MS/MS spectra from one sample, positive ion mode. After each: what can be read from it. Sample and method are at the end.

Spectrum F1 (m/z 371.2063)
57.0705 9 <C4H9+>
69.0705 42 <C5H9+>
74.0969 8
81.0705 4 <C6H9+>
83.0496 4
93.0702 7 <C7H9+>
95.0858 6 <C7H11+>
101.0965 100 <C6H13O+>
105.0701 5 <C8H9+>
107.0858 6 <C8H11+>
109.0650 4
115.0756 5 <C6H11O2+>
119.0856 5 <C9H11+>
123.0806 5 <C8H11O+>
127.0752 7 <C7H11O2+>
129.0913 18 <C7H13O2+>
133.1010 4 <C10H13+>
135.0801 4 <C9H11O+>
137.0964 4 <C9H13O+>
145.1012 5 <C11H13+>
147.0806 4 <C10H11O+>
147.1011 7 <C7H15O3+>
149.0958 4
157.1009 5 <C12H13+>
159.1162 5
161.1317 3
165.0902 4
169.0495 3
173.0961 6 <C12H13O+>
175.1123 4 <C12H15O+>
185.0958 4
187.1118 5 <C13H15O+>
201.1267 4
219.7998 7
223.1475 3
311.1618 4
Assignment: Tentative composition C19H31O7+. Estimated probability 0.67. Retention 8.7 min.

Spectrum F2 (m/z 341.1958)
55.0186 14 <C3H3O+>
57.0706 57 <C4H9+>
69.0707 11 <C5H9+>
81.0704 19 <C6H9+>
97.0651 10 <C6H9O+>
107.0860 16 <C8H11+>
109.1016 13 <C8H13+>
111.0807 12 <C7H11O+>
115.0392 54 <C5H7O3+>
121.1018 15 <C9H13+>
123.0807 12 <C8H11O+>
125.0596 12 <C7H9O2+>
133.1013 10 <C10H13+>
137.0965 15 <C9H13O+>
143.0857 10 <C11H11+>
147.0810 12 <C10H11O+>
157.1017 16 <C12H13+>
161.0966 13 <C11H13O+>
165.0914 37 <C10H13O2+>
175.0761 16 <C11H11O2+>
179.1074 10 <C11H15O2+>
185.0971 11 <C13H13O+>
187.1114 10 <C13H15O+>
189.0914 20
193.0865 15 <C11H13O3+>
207.1013 44 <C12H15O3+>
217.0864 15
217.1235 10
235.0963 91
245.1541 11 <C16H21O2+ (loss of C2H8O4)>
253.1218 10
263.1647 41 <C16H23O3+ (loss of C2H6O3)>
267.1227 100 <C14H19O5+ (loss of C4H10O)>
273.1469 11
291.1591 18 <C17H23O4+ (loss of CH6O2)>
323.1865 24 <C18H27O5+ (loss of H2O)>
Assignment: C18H29O6+; most likely C18H28O6 as [M+H]+. No structure assigned. Estimated probability 0.88. Retention 8.9 min.

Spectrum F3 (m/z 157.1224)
53.9398 8
55.0185 5 <C3H3O+>
55.0550 67 <C4H7+>
57.0705 2
59.0498 2
67.0549 6 <C5H7+ (loss of C4H10O2)>
69.0341 9 <C4H5O+ (loss of C5H12O)>
69.0706 14 <C5H9+ (loss of C4H8O2)>
73.0653 2
74.9381 31
79.0549 6 <C6H7+ (loss of C3H10O2)>
81.0706 8 <C6H9+ (loss of C3H8O2)>
83.0496 5 <C5H7O+ (loss of C4H10O)>
83.0861 60 <C6H11+ (loss of C3H6O2)>
91.0547 1
92.9486 11
97.0650 4 <C6H9O+ (loss of C3H8O)>
97.1016 100 <C7H13+ (loss of C2H4O2)>
101.0602 2
106.9917 2
107.0859 11 <C8H11+ (loss of CH6O2)>
110.9592 2
115.9644 67
116.9724 2
123.9658 2
125.0025 5
125.0964 37 <C8H13O+ (loss of CH4O)>
126.9561 6
129.0702 9
133.9500 3
133.9749 32
138.1753 1
142.0778 21
144.9657 4
151.9602 3
157.1224 5 <C9H17O2+ precursor>
Assignment: C9H17O2+; most likely C9H16O2 as [M+H]+. No structure assigned. Estimated probability 0.86. Retention 8.6 min.

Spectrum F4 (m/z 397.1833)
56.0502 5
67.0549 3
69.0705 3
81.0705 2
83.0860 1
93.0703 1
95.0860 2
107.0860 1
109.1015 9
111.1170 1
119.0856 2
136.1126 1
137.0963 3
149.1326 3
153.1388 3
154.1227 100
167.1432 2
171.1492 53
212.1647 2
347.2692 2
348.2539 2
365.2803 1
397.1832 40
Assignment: Ion formula C18H30NaO8+; adduct and structure open. This ion alone may not settle the call. Much of the strong signal is not assigned to this ion. Retention 9.0 min.

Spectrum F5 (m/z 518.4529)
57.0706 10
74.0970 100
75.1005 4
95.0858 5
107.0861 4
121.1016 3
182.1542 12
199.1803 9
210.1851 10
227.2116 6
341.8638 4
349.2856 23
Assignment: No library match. No formula scored well. Small ions: 95.0858 C7H11+, 74.0970 C4H12N+. Retention 8.9 min.

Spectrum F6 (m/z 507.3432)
57.0705 13 <C4H9+>
74.0970 100 <C4H12N+>
78.8925 4
81.0707 6 <C6H9+>
91.0547 4 <C7H7+>
95.0861 7 <C7H11+>
109.1014 5 <C8H13+>
119.0859 6 <C9H11+>
133.1018 4
145.1022 4
149.0958 5 <C10H13O+>
154.0872 5 <C8H12NO2+>
156.0485 4
159.1163 4 <C12H15+>
220.1110 12 <C13H16O3+•>
356.2200 15 <C19H32O6+•>
388.2507 4
402.2258 7
416.2450 5
Assignment: C28H47N2O6+; most likely C28H43NO6 as [M+NH4]+. No structure assigned. Estimated probability 0.73. Retention 8.9 min.
Ranked candidates for C28H43NO6 [M+NH4]+: C=C1CCC2C(C)(COC(C)=O)C(OC(C)=O)CCC2(C)C1CC(NCCCC)C1=CCOC1=O (0.39) | none of these (0.61)

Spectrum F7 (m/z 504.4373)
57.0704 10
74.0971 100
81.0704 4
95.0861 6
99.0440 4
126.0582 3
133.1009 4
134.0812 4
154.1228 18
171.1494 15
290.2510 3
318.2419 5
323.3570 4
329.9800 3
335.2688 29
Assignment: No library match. No formula scored well. Small ions: 171.1494 C9H19N2O+, 154.1228 C9H16NO+, 95.0861 C7H11+, 74.0971 C4H12N+, 57.0704 C4H9+. Retention 8.5 min.

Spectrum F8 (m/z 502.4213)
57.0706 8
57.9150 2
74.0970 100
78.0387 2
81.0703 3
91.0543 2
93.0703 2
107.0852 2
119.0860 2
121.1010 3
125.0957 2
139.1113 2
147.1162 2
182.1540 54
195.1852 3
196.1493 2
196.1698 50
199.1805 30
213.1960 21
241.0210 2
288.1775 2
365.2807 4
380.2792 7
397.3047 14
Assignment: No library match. Candidate ion formulas, none certain: C27H56N3O5+ 0.11. Small ions: 74.0970 C4H12N+. Retention 8.7 min.

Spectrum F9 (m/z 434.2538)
69.0705 17 <C5H9+>
74.0971 78 <C4H12N+>
83.0861 27 <C6H11+>
91.0545 22 <C7H7+>
95.0860 17 <C7H11+>
96.0447 34 <C5H6NO+>
98.0604 25 <C5H8NO+>
100.0398 54 <C4H6NO2+>
105.0700 15 <C8H9+>
114.0554 26 <C5H8NO2+>
119.0857 11 <C9H11+>
126.0549 37 <C6H8NO2+>
131.0856 16 <C10H11+>
133.1012 21 <C10H13+>
135.0443 20 <C8H7O2+>
143.1068 11 <C8H15O2+>
145.1012 11 <C11H13+>
149.0603 11 <C9H9O2+>
154.0864 70 <C8H12NO2+>
157.1012 15 <C12H13+>
159.1170 24 <C12H15+>
168.1014 11 <C9H14NO2+>
177.0913 15 <C11H13O2+>
199.1473 12
201.1639 11 <C15H21+>
225.1637 23 <C17H21+>
243.1744 12 <C17H23O+>
324.1951 40
342.2060 22
352.1916 33 <C22H26NO3+ (loss of C2H10O3)>
356.2218 100
370.2037 26
384.2155 20
388.2503 23 <C23H34NO4+ (loss of CH2O2)>
402.2263 36
434.2562 11 <C24H36NO6+ precursor>
Assignment: Ion formula C24H36NO6+; adduct and structure open. Estimated probability 1.00. Retention 8.9 min.

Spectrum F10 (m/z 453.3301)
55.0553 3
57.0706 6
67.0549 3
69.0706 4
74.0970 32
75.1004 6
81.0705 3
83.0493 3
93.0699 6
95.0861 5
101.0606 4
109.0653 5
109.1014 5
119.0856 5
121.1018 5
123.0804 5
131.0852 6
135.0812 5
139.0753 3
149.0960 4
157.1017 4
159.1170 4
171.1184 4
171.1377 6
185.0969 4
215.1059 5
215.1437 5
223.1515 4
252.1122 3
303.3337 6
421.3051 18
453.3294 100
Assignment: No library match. No formula scored well. Mass differences fit CH4O to 421.3051. Small ions: 159.1170 C12H15+, 157.1017 C12H13+, 135.0812 C9H11O+, 123.0804 C8H11O+, 121.1018 C9H13+, 119.0856 C9H11+, 109.1014 C8H13+, 109.0653 C7H9O+, 95.0861 C7H11+, 93.0699 C7H9+, 83.0493 C5H7O+, 81.0705 C6H9+, 74.0970 C4H12N+, 69.0706 C5H9+, 67.0549 C5H7+. Retention 8.5 min.

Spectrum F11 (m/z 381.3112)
55.0550 3
56.0502 6 <C3H6N+>
67.0548 5 <C5H7+>
69.0705 6 <C5H9+>
74.0969 6 <C4H12N+>
79.0547 4 <C6H7+>
81.0703 9 <C6H9+>
83.0495 3
93.0702 7 <C7H9+>
95.0859 14 <C7H11+>
105.0702 3
107.0860 8 <C8H11+>
109.0650 3
109.1015 12 <C8H13+>
111.1170 3
119.0857 8 <C9H11+>
121.1017 7 <C9H13+>
123.0808 3
131.0856 3
133.1010 5 <C10H13+>
135.0807 3
135.1174 5 <C10H15+>
137.0958 6 <C9H13O+>
145.1012 6 <C11H13+>
147.1170 4 <C11H15+>
154.1227 100 <C9H16NO+>
157.1016 3
159.0800 3
159.1170 5 <C12H15+>
163.1114 3
167.1069 3
171.1493 49 <C9H19N2O+>
175.1124 4
311.2361 3
329.2476 11
346.2728 3
Assignment: Tentative composition C22H41N2O3+. Estimated probability 0.78. Retention 8.8 min.

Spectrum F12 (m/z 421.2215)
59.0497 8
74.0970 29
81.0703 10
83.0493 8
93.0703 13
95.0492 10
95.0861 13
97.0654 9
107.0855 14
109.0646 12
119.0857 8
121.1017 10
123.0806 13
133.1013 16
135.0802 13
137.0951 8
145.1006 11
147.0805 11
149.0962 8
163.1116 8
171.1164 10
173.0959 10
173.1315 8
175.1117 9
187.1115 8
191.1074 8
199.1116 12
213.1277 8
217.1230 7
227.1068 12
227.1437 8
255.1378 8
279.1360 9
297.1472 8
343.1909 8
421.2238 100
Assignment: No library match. No formula scored well. Small ions: 149.0962 C10H13O+, 147.0805 C10H11O+, 133.1013 C10H13+, 123.0806 C8H11O+, 121.1017 C9H13+, 119.0857 C9H11+, 109.0646 C7H9O+, 107.0855 C8H11+, 97.0654 C6H9O+, 95.0861 C7H11+, 95.0492 C6H7O+, 93.0703 C7H9+, 83.0493 C5H7O+, 81.0703 C6H9+, 74.0970 C4H12N+, 59.0497 C3H7O+. Retention 8.5 min.

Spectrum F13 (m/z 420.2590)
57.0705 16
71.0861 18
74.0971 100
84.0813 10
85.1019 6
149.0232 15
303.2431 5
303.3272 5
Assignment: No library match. Candidate ion formulas, none certain: C20H38NO8+ 0.65. Assuming C20H38NO8+: peaks explained: 149.0232 C8H5O3+, 85.1019 C6H13+, 71.0861 C5H11+, 57.0705 C4H9+. Retention 9.0 min.

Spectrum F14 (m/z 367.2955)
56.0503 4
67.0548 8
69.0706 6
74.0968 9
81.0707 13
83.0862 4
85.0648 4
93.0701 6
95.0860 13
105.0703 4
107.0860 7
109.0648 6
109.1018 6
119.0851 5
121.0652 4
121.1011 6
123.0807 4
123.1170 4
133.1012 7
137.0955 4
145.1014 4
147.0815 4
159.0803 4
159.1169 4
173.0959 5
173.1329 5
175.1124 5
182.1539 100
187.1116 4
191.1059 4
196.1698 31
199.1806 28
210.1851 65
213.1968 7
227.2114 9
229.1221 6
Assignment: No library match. No formula scored well. Small ions: 133.1012 C10H13+, 121.1011 C9H13+, 109.1018 C8H13+, 109.0648 C7H9O+, 107.0860 C8H11+, 95.0860 C7H11+, 93.0701 C7H9+, 74.0968 C4H12N+, 67.0548 C5H7+. Retention 8.9 min.

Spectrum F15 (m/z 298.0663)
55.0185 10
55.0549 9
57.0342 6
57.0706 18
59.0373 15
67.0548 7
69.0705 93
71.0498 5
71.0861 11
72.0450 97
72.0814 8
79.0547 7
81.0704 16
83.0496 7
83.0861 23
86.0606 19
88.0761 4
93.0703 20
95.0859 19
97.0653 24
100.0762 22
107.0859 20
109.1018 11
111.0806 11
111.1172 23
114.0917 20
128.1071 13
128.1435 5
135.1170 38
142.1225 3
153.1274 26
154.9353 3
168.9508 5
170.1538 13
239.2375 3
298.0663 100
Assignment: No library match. Candidate ion formulas, none certain: C14H17ClNO2S+ 0.84. If right, neutral C14H16ClNO2S, [M+H]+. Assuming C14H17ClNO2S+: main product ions: 135.1170 C10H15+, 128.1071 C7H14NO+, 114.0917 C6H12NO+, 111.1172 C8H15+, 111.0806 C7H11O+, 109.1018 C8H13+, 107.0859 C8H11+, 100.0762 C5H10NO+, 97.0653 C6H9O+, 95.0859 C7H11+, 93.0703 C7H9+, 88.0761 C4H10NO+, 86.0606 C4H8NO+, 83.0861 C6H11+, 83.0496 C5H7O+, 81.0704 C6H9+, 79.0547 C6H7+, 72.0814 C4H10N+, 72.0450 C3H6NO+, 71.0861 C5H11+, 71.0498 C4H7O+, 69.0705 C5H9+, 67.0548 C5H7+, 57.0706 C4H9+, 57.0342 C3H5O+, 55.0549 C4H7+, 55.0185 C3H3O+. Retention 8.8 min.

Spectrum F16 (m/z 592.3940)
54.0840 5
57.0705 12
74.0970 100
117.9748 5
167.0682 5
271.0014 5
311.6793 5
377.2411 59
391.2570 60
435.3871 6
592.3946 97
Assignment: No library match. No formula scored well. Small ions: 74.0970 C4H12N+, 57.0705 C4H9+. Retention 8.7 min.

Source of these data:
Source given for the study: environmental samples
Acquired on: Q Exactive HF
Preparation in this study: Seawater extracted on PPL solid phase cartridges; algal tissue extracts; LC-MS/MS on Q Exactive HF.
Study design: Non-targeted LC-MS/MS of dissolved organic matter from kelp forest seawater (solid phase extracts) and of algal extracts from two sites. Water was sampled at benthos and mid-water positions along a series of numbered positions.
Material: seawater dissolved organic matter
Extract: PPL solid phase extraction
Water position: Benthos
Setting: kelp forest site 1
Dataset: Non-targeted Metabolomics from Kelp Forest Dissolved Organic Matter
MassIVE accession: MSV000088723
